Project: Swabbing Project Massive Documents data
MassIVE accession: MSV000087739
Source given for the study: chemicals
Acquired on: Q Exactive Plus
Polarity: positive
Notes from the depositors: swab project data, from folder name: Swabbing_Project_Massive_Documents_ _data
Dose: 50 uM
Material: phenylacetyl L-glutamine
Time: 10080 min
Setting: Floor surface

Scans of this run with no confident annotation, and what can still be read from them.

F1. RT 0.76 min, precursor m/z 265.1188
strong (>30%): 71.050 [C4H7O+ (loss of C9H10N2O3)] 81.070 [C6H9+ (loss of C7H8N2O4)] 85.065 [C5H9O+ (loss of C8H8N2O3)] 93.070 [C7H9+ (loss of C6H8N2O4)] 95.050 [C6H7O+ (loss of C7H10N2O3)] 95.086 [C7H11+ (loss of C6H6N2O4)] 99.044 [C5H7O2+ (loss of C8H10N2O2)] 105.070 [C8H9+ (loss of C5H8N2O4)] 109.065 [C7H9O+ (loss of C6H8N2O3)] 119.086 [C9H11+ (loss of C4H6N2O4)] 121.101 135.081 [C9H11O+ (loss of C4H6N2O3)] 205.123 247.132
Result: Composition C13H17N2O4+; not identified further. This scan alone may not settle the call.

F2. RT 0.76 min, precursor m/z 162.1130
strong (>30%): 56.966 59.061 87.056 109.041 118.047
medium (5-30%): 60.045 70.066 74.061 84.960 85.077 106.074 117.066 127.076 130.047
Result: Tentative composition C7H16NO3+. Some main peaks are unassigned, so the spectrum may be mixed.

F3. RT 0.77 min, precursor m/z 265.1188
strong (>30%): 81.071 [C6H9+ (loss of C7H8N2O4)] 85.065 [C5H9O+ (loss of C8H8N2O3)] 93.070 [C7H9+ (loss of C6H8N2O4)] 95.050 [C6H7O+ (loss of C7H10N2O3)] 95.086 [C7H11+ (loss of C6H6N2O4)] 99.045 [C5H7O2+ (loss of C8H10N2O2)] 107.086 [C8H11+ (loss of C5H6N2O4)] 109.065 [C7H9O+ (loss of C6H8N2O3)] 119.086 [C9H11+ (loss of C4H6N2O4)] 121.102 135.081 [C9H11O+ (loss of C4H6N2O3)] 159.117 [C12H15+ (loss of CH2N2O4)] 205.123 247.133
Result: Composition C13H17N2O4+; not identified further. This scan alone may not settle the call.

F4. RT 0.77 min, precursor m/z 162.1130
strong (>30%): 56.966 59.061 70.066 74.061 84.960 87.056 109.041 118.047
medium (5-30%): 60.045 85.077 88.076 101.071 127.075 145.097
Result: Tentative composition C7H16NO3+.

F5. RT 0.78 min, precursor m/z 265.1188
strong (>30%): 81.070 [C6H9+ (loss of C7H8N2O4)] 85.065 [C5H9O+ (loss of C8H8N2O3)] 93.070 [C7H9+ (loss of C6H8N2O4)] 95.050 [C6H7O+ (loss of C7H10N2O3)] 95.086 [C7H11+ (loss of C6H6N2O4)] 99.045 [C5H7O2+ (loss of C8H10N2O2)] 105.070 [C8H9+ (loss of C5H8N2O4)] 107.086 [C8H11+ (loss of C5H6N2O4)] 109.065 [C7H9O+ (loss of C6H8N2O3)] 119.086 [C9H11+ (loss of C4H6N2O4)] 123.081 135.081 [C9H11O+ (loss of C4H6N2O3)] 205.122 247.132
Result: Composition C13H17N2O4+; not identified further. This scan alone may not settle the call.

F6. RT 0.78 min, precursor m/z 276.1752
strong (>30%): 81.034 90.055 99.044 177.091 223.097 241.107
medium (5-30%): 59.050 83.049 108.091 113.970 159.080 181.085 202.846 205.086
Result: Small ions: 90.055 C3H8NO2+, 59.050 C3H7O+.

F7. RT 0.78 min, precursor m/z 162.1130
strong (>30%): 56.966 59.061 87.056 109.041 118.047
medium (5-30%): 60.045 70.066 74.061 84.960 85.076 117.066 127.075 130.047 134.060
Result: Tentative composition C7H16NO3+. Some main peaks are unassigned, so the spectrum may be mixed.

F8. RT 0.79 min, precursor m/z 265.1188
strong (>30%): 81.070 [C6H9+ (loss of C7H8N2O4)] 85.065 [C5H9O+ (loss of C8H8N2O3)] 91.055 [C7H7+ (loss of C6H10N2O4)] 93.070 [C7H9+ (loss of C6H8N2O4)] 95.050 [C6H7O+ (loss of C7H10N2O3)] 95.086 [C7H11+ (loss of C6H6N2O4)] 99.045 [C5H7O2+ (loss of C8H10N2O2)] 105.070 [C8H9+ (loss of C5H8N2O4)] 107.086 [C8H11+ (loss of C5H6N2O4)] 109.065 [C7H9O+ (loss of C6H8N2O3)] 119.086 [C9H11+ (loss of C4H6N2O4)] 135.081 [C9H11O+ (loss of C4H6N2O3)] 205.122 247.133
Result: Composition C13H17N2O4+; not identified further. This scan alone may not settle the call.
